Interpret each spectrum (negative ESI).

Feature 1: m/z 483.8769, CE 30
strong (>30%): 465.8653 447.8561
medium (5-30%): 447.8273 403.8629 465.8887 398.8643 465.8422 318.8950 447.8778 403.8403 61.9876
Precursor loses H2O to 465.8653, 2 H2O to 447.8561. Formula: undetermined. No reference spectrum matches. RT 10.4 min.

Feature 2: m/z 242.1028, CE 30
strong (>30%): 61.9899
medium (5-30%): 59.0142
Tentative composition C11H16NO5-. Another ion of the same compound would help confirm this. Some main peaks are unassigned, so the spectrum may be mixed. RT 10.4 min.

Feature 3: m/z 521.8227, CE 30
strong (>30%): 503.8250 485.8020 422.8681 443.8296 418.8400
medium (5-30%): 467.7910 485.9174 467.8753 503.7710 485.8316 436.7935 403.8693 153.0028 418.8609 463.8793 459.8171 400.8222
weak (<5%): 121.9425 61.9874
Precursor loses 2 H2O to 485.8020, 3 H2O to 467.7910. Formula: undetermined. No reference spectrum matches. RT 10.1 min.

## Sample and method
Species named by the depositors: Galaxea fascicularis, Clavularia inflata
MS platform: ABI Sciex 6600 TripleTOF
Treatment: heat stress (33 °C)
Method: HILIC, negative mode
Time: 72 h
Material: whole coral holobiont
Project: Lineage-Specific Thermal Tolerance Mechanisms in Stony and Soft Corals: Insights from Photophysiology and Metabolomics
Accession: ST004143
